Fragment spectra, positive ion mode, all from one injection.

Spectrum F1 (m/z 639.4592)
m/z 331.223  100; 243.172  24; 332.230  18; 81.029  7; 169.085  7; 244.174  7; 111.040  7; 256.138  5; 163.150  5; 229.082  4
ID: Best ion formula, uncertain: C38H64NaO6+. RT = 7.5 min.
Fragment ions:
243.172 = C15H24NaO+
111.040 = C4H8NaO2+

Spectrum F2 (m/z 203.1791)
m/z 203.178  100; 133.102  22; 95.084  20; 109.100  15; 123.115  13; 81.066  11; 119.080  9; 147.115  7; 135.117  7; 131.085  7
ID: The ion is C15H23+. RT = 7.5 min

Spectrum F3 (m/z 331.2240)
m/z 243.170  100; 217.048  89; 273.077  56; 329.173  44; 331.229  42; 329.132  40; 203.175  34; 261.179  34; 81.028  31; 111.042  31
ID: Best ion formula, uncertain: C19H32NaO3+. This scan alone may not settle the call. Some main peaks are unassigned, so the spectrum may be mixed. RT = 7.5 min

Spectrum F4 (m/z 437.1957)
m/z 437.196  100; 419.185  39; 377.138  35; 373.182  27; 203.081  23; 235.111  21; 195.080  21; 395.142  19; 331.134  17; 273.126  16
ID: Best ion formula, uncertain: C26H29O6+. RT = 7.5 min.
Fragment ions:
437.196 = C26H29O6+ precursor
419.185 = C26H27O5+
377.138 = C23H21O5+
373.182 = C25H25O3+
331.134 = C22H19O3+
273.126 = C20H17O+
235.111 = C17H15O+
195.080 = C14H11O+

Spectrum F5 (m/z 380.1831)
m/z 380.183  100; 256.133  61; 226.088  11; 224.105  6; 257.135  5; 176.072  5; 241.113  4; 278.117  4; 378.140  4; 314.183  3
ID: Likely formula C21H27NO4 ([M+Na]+, ion C21H27NNaO4+). Likely class: Quinolines and derivatives. RT = 7.5 min.
Fragment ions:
380.183 = C21H27NNaO4+ precursor
256.133 = C16H18NO2+
226.088 = C14H12NO2+
176.072 = C10H10NO2+

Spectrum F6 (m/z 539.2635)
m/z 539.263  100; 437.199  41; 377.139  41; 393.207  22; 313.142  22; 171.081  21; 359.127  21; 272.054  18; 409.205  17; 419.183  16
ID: Best ion formula, uncertain: C31H39O8+. This scan alone may not settle the call. RT = 7.5 min.
Fragment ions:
539.263 = C31H39O8+ precursor
437.199 = C26H29O6+
419.183 = C26H27O5+
393.207 = C25H29O4+
377.139 = C23H21O5+
313.142 = C19H21O4+
171.081 = C12H11O+

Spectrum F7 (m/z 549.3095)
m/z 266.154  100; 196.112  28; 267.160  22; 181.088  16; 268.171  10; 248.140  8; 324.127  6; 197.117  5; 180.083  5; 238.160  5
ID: Best ion formula, uncertain: C36H41N2O3+. RT = 7.5 min.
Fragment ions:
268.171 = C18H22NO+
266.154 = C18H20NO+
238.160 = C17H20N+
196.112 = C14H14N+

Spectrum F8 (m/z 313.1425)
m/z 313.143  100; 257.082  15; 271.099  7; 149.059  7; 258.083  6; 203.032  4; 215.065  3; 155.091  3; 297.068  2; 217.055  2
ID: Likely formula C19H20O4 ([M+H]+, ion C19H21O4+). RT = 7.6 min

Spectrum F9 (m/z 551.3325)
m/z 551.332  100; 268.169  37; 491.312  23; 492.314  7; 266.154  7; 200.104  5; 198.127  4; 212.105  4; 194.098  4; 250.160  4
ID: Likely formula C32H48O6 ([M+Na]+, ion C32H48NaO6+). This scan alone may not settle the call. RT = 7.6 min.
Fragment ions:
551.332 = C32H48NaO6+ precursor
491.312 = C30H44NaO4+

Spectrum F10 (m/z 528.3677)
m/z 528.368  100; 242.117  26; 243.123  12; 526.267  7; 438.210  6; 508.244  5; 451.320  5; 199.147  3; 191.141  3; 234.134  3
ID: Best ion formula, uncertain: C32H50NO5+. This ion alone may not settle the call. RT = 7.6 min.
Fragment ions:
528.368 = C32H50NO5+ precursor
451.320 = C30H43O3+
242.117 = C15H16NO2+
234.134 = C10H20NO5+
199.147 = C15H19+

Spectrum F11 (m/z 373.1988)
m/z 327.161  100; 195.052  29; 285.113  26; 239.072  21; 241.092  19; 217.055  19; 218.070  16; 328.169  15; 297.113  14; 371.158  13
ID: Best ion formula, uncertain: C22H29O5+. This scan alone may not settle the call. RT = 7.6 min.
Fragment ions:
327.161 = C20H23O4+
285.113 = C17H17O4+

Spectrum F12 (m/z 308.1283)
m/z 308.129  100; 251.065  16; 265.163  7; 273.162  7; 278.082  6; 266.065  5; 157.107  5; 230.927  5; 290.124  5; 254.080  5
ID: Best ion formula, uncertain: C19H18NO3+. RT = 7.6 min

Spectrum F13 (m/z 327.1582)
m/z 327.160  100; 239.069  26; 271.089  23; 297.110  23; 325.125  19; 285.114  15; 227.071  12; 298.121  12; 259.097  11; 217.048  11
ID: Best ion formula, uncertain: C20H23O4+. RT = 7.6 min

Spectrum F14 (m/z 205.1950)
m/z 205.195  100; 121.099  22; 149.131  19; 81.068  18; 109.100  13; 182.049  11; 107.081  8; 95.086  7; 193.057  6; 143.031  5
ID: The ion is C15H25+. This scan alone may not settle the call. RT = 7.6 min

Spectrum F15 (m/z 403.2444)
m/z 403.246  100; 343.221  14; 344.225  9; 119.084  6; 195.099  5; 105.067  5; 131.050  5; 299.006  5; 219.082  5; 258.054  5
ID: Best ion formula, uncertain: C22H36NaO5+. This scan alone may not settle the call. RT = 7.7 min

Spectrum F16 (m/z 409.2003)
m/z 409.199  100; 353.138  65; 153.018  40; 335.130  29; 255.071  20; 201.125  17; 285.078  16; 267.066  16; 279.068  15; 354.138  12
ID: [M+H]+ of C25H28O5; a weak lead is Abyssinone V, CC(C)=CCc1cc(C2CC(=O)c3c(O)cc(O)cc3O2)cc(CC=C(C)C)c1O or something close to it. RT = 7.7 min.
Candidates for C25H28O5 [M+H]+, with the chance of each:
Abyssinone V, CC(C)=CCc1cc(C2CC(=O)c3c(O)cc(O)cc3O2)cc(CC=C(C)C)c1O 0.36
CC(C)=CCc1cc(C2CC(=O)c3c(O)cc(O)cc3O2)cc2c1OC(C)(C)CC2 0.05
something else 0.59
Fragment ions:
409.199 = C25H29O5+ precursor
353.138 = C21H21O5+
335.130 = C21H19O4+
285.078 = C16H13O5+
267.066 = C16H11O4+
153.018 = C7H5O4+

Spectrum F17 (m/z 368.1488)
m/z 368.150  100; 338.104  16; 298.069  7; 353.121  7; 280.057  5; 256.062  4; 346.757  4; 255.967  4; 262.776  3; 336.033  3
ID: Best ion formula, uncertain: C21H22NO5+. RT = 7.7 min

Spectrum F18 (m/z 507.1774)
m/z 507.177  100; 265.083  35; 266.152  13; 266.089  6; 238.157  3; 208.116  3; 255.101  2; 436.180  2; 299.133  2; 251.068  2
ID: Best ion formula, uncertain: C30H28NaO6+. RT = 7.7 min.
Fragment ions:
507.177 = C30H28NaO6+ precursor
265.083 = C15H14NaO3+

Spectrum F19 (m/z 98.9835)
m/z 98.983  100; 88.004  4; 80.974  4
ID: Best ion formula, uncertain: H4O4P+. Possibly formed in the source. RT = 7.8 min

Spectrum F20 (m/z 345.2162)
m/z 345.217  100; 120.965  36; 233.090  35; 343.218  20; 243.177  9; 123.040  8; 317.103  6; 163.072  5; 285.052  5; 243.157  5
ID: Best ion formula, uncertain: C16H35NaO4P+. RT = 7.8 min

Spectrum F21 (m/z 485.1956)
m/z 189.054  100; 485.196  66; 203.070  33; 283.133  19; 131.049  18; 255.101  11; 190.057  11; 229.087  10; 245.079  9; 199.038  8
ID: Likely formula C30H28O6 ([M+H]+, ion C30H29O6+). Likely class: Coumarins and derivatives. RT = 7.8 min.
Fragment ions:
485.196 = C30H29O6+ precursor
283.133 = C18H19O3+
255.101 = C16H15O3+
245.079 = C14H13O4+
229.087 = C14H13O3+
203.070 = C12H11O3+
199.038 = C12H7O3+
189.054 = C11H9O3+
131.049 = C9H7O+

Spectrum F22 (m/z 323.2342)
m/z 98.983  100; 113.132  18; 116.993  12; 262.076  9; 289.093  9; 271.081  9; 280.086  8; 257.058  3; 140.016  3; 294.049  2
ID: [M+H]+ of C16H35O4P; best candidate, uncertain: Bis(2-ethylhexyl) phosphate, CCCCC(CC)COP(=O)(O)OCC(CC)CCCC. Likely class: Organic phosphoric acids and derivatives. RT = 7.8 min.
Candidates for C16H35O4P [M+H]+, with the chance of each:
Bis(2-ethylhexyl) phosphate, CCCCC(CC)COP(=O)(O)OCC(CC)CCCC 0.59
something else 0.41
Fragment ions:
113.132 = C8H17+
98.983 = H4O4P+

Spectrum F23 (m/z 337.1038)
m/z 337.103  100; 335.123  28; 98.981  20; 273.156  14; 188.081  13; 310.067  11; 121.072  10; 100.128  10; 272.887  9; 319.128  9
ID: Best ion formula, uncertain: C18H18NaO5+. This ion alone may not settle the call. RT = 7.9 min

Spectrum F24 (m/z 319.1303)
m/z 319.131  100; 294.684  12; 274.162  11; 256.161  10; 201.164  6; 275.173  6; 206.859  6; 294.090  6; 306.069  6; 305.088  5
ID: Best ion formula, uncertain: C19H20NaO3+. This ion alone may not settle the call. RT = 7.9 min

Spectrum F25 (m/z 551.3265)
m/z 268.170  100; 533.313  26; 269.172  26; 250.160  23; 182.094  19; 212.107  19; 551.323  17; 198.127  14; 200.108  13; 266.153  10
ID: Formula candidates: C28H47N4O5S+, score 0.22. Losses from the precursor: H2O to 533.313. RT = 7.9 min

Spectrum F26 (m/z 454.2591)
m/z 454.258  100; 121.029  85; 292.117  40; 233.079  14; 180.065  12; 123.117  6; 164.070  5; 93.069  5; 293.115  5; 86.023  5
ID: Best ion formula, uncertain: C27H36NO5+. RT = 7.9 min.
Fragment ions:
454.258 = C27H36NO5+ precursor
293.115 = C19H17O3+
292.117 = C15H18NO5+
233.079 = C13H13O4+
180.065 = C9H10NO3+
164.070 = C9H10NO2+
123.117 = C9H15+
121.029 = C7H5O2+
93.069 = C7H9+
86.023 = C3H4NO2+

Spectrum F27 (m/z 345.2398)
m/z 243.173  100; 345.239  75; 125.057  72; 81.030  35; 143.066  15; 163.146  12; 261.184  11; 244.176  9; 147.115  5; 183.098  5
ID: Likely formula C20H34O3 ([M+Na]+, ion C20H34NaO3+). RT = 7.9 min.
Candidates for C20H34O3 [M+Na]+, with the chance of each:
CC(C)CC(=O)OC1CC2(C)OC(C)(C)C1CC1C(C)CCC12 0.11
CC1=CCC2(C)CCC(O)(C(C)C)C2C(OC(=O)CC(C)C)C1 0.05
CCC(C)C(=O)OC(C)(C)C12CC3CC(C1)C(C(C)(C)O)(C3)C2 0.04
something else 0.80
Fragment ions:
345.239 = C20H34NaO3+ precursor
183.098 = C8H16NaO3+
125.057 = C5H10NaO2+
81.030 = C3H6NaO+

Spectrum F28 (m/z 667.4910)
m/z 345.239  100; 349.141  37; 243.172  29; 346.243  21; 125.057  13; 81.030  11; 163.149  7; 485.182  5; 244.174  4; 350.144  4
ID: Best ion formula, uncertain: C40H68NaO6+. RT = 8.1 min.
Fragment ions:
163.149 = C12H19+
125.057 = C5H10NaO2+
81.030 = C3H6NaO+

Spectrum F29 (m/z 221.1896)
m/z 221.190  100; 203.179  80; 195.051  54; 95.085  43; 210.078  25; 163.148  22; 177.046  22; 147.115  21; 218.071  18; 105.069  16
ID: The ion is C15H25O+. RT = 8.1 min

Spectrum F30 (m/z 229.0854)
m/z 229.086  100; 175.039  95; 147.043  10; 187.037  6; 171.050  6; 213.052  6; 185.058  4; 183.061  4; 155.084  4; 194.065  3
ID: The ion is C14H13O3+. This scan alone may not settle the call. RT = 8.1 min.
Candidates, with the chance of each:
Marmesin, CC(C)(O)C1Cc2cc3ccc(=O)oc3cc2O1 as [M+H-H2O]+ 0.30
Aegelinol, CC1(C)Oc2cc3oc(=O)ccc3cc2CC1O as [M+H-H2O]+ 0.05
2-prop-1-en-2-yl-2,3-dihydrofuro[2,3-g]chromen-6-one, C=C(C)C1Cc2cc3oc(=O)ccc3cc2O1 as [M+H]+ 0.05
angenomalin, C=C(C)C1Cc2c(ccc3ccc(=O)oc23)O1 as [M+H]+ 0.04
something else 0.56
Fragment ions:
229.086 = C14H13O3+ precursor
213.052 = C13H9O3+
185.058 = C12H9O2+
175.039 = C10H7O3+
147.043 = C9H7O2+

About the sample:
Organism or sample type: Citrus sinensis
Mass spectrometer: maXis 4G
Preparation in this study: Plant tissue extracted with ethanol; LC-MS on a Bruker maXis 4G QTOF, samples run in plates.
Health: Sick
Genotype: rootstock: Swingle
Material: Roots
Strain: Valencia
Hlb disease rating: 4
Study: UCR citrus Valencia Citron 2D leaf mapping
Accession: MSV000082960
